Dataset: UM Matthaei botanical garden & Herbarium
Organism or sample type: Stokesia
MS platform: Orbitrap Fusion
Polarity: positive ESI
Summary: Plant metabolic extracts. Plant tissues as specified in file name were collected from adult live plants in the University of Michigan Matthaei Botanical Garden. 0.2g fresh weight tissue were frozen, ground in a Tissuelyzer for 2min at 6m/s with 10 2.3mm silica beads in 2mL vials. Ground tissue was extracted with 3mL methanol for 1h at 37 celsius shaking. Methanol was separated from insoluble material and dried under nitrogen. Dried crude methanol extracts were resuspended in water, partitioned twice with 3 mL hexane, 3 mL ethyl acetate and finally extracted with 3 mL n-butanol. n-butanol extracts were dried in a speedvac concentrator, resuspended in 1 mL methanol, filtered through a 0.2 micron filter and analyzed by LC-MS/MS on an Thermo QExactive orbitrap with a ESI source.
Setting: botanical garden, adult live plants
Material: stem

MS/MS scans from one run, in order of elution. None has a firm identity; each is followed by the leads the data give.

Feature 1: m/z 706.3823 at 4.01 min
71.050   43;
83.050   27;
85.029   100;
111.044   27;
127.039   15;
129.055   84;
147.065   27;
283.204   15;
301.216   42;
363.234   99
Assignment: Low-mass fragments fit 129.055 C6H9O3+, 127.039 C6H7O3+, 111.044 C6H7O2+, 85.029 C4H5O2+, 83.050 C5H7O+, 71.050 C4H7O+. No confident formula. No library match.

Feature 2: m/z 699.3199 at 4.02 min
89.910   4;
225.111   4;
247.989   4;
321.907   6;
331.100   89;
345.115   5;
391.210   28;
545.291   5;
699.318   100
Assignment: Ion formula probably C32H52NaO15+. (p = 0.78).
Annotated peaks: 699.318 C32H52NaO15+ (precursor); 391.210 C20H32NaO6+; 345.115 C13H22NaO9+; 331.100 C12H20NaO9+; 225.111 C10H18NaO4+

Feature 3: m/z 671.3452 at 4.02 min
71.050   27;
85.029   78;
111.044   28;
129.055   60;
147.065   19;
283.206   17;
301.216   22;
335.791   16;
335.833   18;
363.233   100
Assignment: Low-mass fragments fit 111.044 C6H7O2+, 85.029 C4H5O2+, 71.050 C4H7O+. Tentative formulas, best first: C37H51O11+ (score 0.13, explains 79%); C30H55O16+ (score 0.09, explains 79%). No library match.

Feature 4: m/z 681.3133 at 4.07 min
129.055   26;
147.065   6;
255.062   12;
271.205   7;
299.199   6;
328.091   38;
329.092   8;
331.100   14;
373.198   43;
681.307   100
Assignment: Ion formula probably C32H50NaO14+. This scan alone may not settle the call. (p = 0.89).
Annotated peaks: 681.307 C32H50NaO14+ (precursor); 373.198 C20H30NaO5+; 331.100 C12H20NaO9+; 328.091 C16H17NaO6+•; 299.199 C18H28NaO2+; 271.205 C19H27O+; 255.062 C13H12NaO4+; 147.065 C6H11O4+; 129.055 C6H9O3+

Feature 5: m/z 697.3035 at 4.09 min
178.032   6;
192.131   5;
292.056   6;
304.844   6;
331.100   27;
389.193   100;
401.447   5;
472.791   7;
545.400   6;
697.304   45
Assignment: Ion formula probably C32H50NaO15+. (p = 0.62).
Annotated peaks: 697.304 C32H50NaO15+ (precursor); 389.193 C20H30NaO6+; 331.100 C12H20NaO9+

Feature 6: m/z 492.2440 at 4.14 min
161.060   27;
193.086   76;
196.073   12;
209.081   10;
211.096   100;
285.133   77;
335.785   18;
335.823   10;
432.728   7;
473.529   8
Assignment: Ion C22H38NO11+, likely [M+NH4]+ of C22H34O11; structure open. This scan alone may not settle the call. (p = 0.90).
Annotated peaks: 285.133 C14H21O6+; 211.096 C11H15O4+; 209.081 C11H13O4+; 196.073 C10H12O4+•; 193.086 C11H13O3+; 161.060 C10H9O2+

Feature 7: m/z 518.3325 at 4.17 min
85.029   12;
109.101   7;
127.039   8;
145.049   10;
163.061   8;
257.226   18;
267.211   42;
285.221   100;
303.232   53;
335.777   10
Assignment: Ion C26H48NO9+, likely [M+NH4]+ of C26H44O9; structure open. Much of the strong signal is not assigned to this ion.

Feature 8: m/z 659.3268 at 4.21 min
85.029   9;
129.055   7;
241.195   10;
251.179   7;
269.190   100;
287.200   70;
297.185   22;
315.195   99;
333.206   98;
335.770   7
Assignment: Ion C32H51O14+, likely [M+H]+ of C32H50O14; structure open. Class: Prenol lipids. (p = 0.86).
Annotated peaks: 333.206 C20H29O4+; 315.195 C20H27O3+; 297.185 C20H25O2+; 287.200 C19H27O2+; 269.190 C19H25O+; 251.179 C19H23+; 241.195 C18H25+; 129.055 C6H9O3+; 85.029 C4H5O2+

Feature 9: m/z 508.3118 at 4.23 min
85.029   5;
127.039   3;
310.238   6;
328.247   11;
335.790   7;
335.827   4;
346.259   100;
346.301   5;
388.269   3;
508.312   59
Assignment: Ion formula probably C24H46NO10+. Class: Fatty Acyls. (p = 0.66).
Candidates for C24H45NO10 [M+H]+, with the chance of each: Broussonetine A, O=C(CCCO)CCCCCCCCCC1NC(CO)C(O)C1OC1OC(CO)C(O)C(O)C1O: 0.45; Broussonetine B, O=C(CCCCO)CCCCCCCCC1NC(CO)C(O)C1OC1OC(CO)C(O)C(O)C1O: 0.03; O=C(O)CC(CCCCCCCCCC1CCC(O)C(CO)N1)OC1OC(CO)C(O)C(O)C1O: 0.03; something else: 0.49
Annotated peaks: 508.312 C24H46NO10+ (precursor); 346.259 C18H36NO5+; 328.247 C18H34NO4+; 310.238 C18H32NO3+; 85.029 C4H5O2+

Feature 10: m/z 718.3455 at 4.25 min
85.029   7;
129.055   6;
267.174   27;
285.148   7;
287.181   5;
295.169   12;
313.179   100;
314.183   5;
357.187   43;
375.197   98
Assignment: Low-mass fragments fit 129.055 C6H9O3+, 85.029 C4H5O2+. No confident formula. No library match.

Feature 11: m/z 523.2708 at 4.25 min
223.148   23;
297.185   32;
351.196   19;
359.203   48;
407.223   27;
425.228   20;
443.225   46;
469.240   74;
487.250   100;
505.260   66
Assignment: Precursor loses H2O to 505.260, 2 H2O to 487.250, 3 H2O to 469.240. No confident formula. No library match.

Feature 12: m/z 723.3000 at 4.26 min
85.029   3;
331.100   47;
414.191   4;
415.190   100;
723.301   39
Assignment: Ion formula probably C32H49O18+. The selected precursor is its M+2 isotope peak.

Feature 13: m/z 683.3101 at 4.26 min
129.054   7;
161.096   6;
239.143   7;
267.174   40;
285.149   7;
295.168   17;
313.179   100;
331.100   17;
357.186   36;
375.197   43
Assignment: No confident formula. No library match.

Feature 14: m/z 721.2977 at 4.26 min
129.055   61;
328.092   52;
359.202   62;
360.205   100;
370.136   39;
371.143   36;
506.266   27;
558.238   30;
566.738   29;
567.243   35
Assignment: Tentative formulas, best first: C39H49N2O7S2+ (score 0.27, explains 87%). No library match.

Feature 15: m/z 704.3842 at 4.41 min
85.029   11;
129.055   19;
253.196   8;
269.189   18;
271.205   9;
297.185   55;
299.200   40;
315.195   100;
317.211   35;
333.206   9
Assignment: Low-mass fragments fit 129.055 C6H9O3+, 85.029 C4H5O2+. Tentative formulas, best first: C34H58NO14+ (score 0.48, explains 85%). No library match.
